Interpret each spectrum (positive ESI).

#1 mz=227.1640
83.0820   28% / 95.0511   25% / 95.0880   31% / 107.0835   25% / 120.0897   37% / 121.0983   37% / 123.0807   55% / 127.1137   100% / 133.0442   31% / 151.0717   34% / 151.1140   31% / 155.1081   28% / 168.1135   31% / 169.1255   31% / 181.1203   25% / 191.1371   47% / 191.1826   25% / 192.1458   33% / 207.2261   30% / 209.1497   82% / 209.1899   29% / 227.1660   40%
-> Tentative composition C13H23O3+. Some main peaks are unassigned, so the spectrum may be mixed. Retention time: 341 s.

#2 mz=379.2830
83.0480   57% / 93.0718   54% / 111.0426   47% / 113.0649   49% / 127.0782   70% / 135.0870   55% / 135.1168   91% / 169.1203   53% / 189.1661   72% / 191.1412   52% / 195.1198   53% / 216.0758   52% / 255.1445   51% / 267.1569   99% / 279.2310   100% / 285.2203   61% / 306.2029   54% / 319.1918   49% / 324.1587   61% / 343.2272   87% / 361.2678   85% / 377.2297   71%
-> Tentative composition C23H39O4+. Some main peaks are unassigned, so the spectrum may be mixed. Retention time: 343 s.

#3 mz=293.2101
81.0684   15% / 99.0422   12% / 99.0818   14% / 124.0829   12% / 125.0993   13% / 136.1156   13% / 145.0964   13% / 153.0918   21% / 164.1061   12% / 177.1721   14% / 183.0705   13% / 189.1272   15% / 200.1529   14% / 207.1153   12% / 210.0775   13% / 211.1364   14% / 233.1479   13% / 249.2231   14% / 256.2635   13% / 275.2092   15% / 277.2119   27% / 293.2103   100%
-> Tentative composition C18H29O3+. A better scan would help confirm this. Some main peaks are unassigned, so the spectrum may be mixed. Retention time: 345 s.

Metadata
Source given for the study: environmental samples
Mass spectrometer: maXis
Material: house surface swab
Setting: houses along an urbanization gradient, Amazon
Data set: Amazon urbanization - housing analysis
